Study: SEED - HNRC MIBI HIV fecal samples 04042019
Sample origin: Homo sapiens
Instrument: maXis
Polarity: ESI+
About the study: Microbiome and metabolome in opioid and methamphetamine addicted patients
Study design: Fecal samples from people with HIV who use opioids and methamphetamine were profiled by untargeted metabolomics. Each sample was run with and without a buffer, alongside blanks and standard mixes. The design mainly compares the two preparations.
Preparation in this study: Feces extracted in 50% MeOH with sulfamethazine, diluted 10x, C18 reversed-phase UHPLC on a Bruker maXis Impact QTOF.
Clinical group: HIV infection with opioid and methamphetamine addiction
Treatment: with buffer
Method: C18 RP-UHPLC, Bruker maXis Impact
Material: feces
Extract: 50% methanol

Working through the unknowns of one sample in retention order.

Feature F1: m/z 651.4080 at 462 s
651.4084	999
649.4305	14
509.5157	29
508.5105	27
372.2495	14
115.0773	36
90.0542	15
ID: Ion formula C34H60NaO10+; adduct and structure open. This ion alone may not settle the call.

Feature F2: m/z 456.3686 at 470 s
405.2607	239
383.2768	128
293.1350	95
272.1605	188
271.1543	999	C14H23O5+
209.1153	242
165.0917	434	C10H13O2+
154.1233	104	C9H16NO+
147.0808	117	C10H11O+
144.0832	69
133.0859	316
122.0676	114
121.0658	516	C8H9O+
89.0620	198
ID: C26H50NO5+; most likely C26H46O5 as [M+NH4]+. No structure assigned. This scan alone may not settle the call.
Candidates for C26H46O5 [M+NH4]+, with the chance of each: 2-[2-[2-(2-dodecoxyethoxy)ethoxy]ethoxy]ethoxybenzene, CCCCCCCCCCCCOCCOCCOCCOCCOc1ccccc1 41%; none of these 59%

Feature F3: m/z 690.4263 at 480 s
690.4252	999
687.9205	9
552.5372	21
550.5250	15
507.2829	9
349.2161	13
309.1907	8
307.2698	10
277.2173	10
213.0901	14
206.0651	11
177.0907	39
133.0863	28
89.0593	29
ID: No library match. No formula scored well. By mass alone: 133.0863 C6H13O3+, 89.0593 C4H9O2+.

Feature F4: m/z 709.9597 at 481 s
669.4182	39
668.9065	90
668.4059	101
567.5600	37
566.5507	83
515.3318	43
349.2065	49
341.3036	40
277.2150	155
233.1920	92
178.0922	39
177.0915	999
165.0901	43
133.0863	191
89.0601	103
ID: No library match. No formula scored well. By mass alone: 133.0863 C6H13O3+, 89.0601 C4H9O2+.

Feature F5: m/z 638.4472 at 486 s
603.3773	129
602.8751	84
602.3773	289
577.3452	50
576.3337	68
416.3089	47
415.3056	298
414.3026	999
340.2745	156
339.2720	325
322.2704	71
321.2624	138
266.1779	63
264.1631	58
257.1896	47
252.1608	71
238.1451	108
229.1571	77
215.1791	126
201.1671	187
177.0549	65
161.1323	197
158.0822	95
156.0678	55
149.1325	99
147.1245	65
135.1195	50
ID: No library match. No formula scored well. By mass alone: 161.1323 C12H17+, 149.1325 C11H17+, 147.1245 C5H15N4O+.

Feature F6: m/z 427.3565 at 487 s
261.1853	43	C17H25O2+
217.1198	56
213.1289	53
205.1179	111
203.1050	63
191.1091	77
189.1281	44	C13H17O+
177.0927	146
175.1132	93
166.0917	57
165.0911	999	C10H13O2+
163.1105	84
149.1313	83
149.0959	135	C10H13O+
121.0678	44
109.1003	43
ID: C29H47O2+; most likely C29H46O2 as [M+H]+. No structure assigned. Likely class: Prenol lipids. This scan alone may not settle the call.
Candidates for C29H46O2 [M+H]+, with the chance of each: CC(C)=CCCC(C)=CCCC(C)CCCC1(C)CCc2c(C)c(O)c(C)c(C)c2O1 30%; CC(C)=CCCC(C)=CCCC(C)=CCCC(C)CCc1c(C)c(O)c(C)c(C)c1O 5%; none of these 65%

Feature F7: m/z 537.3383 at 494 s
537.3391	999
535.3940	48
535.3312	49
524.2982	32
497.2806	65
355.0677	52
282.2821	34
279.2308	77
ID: Reads as siloxane background ion. This scan alone may not settle the call.

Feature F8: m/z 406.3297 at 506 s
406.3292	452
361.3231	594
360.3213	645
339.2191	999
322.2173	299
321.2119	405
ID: Tentative composition C25H44NO3+. This scan alone may not settle the call.

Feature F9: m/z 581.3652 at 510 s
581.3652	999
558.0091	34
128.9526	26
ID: Tentative composition C30H54NaO9+. This ion alone may not settle the call.

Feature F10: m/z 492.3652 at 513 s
492.3651	999	precursor
422.3309	68
421.3298	225	C24H46NaO4+ (loss of C3H5NO)
403.3155	56
293.1939	84
292.1890	680	C15H27NNaO3+
80.9473	74
ID: C27H51NNaO5+; most likely C27H51NO5 as [M+Na]+. No structure assigned. Likely class: Carboxylic acids and derivatives.

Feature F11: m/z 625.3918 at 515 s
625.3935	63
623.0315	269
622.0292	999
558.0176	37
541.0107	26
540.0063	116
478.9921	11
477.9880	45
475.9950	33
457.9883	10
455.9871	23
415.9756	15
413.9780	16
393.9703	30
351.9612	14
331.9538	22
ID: Tentative composition C34H57O10+. This spectrum alone may not be enough to confirm it. Much of the strong signal is not assigned to this ion.

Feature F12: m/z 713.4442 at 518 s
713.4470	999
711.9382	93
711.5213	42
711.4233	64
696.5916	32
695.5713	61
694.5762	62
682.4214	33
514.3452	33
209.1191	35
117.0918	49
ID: Tentative composition C36H66NaO12+. This ion alone may not settle the call.

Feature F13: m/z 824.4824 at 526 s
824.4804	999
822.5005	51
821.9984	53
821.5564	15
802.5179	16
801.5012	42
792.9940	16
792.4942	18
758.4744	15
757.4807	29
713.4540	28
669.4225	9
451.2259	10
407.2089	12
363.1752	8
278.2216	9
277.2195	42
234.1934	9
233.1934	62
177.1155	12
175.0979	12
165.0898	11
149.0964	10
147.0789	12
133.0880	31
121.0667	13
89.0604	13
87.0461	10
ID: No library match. No formula scored well. By mass alone: 149.0964 C10H13O+, 89.0604 C4H9O2+.

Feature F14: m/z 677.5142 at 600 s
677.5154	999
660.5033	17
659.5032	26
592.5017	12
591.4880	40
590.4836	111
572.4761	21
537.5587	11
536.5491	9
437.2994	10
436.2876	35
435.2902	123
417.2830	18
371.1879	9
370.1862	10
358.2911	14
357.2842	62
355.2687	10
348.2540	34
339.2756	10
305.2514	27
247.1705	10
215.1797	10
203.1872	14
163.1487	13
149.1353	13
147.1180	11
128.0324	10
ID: Tentative composition C42H70NaO5+. This ion alone may not settle the call.

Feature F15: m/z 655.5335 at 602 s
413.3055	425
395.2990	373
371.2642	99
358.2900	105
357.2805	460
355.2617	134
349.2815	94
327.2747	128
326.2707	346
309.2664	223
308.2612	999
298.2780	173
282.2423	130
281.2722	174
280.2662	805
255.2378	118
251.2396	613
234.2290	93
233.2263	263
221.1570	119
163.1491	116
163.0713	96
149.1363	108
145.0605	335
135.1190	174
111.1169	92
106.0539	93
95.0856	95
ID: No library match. No formula scored well. By mass alone: 163.1491 C12H19+, 145.0605 C5H9N2O3+, 111.1169 C8H15+, 95.0856 C7H11+.
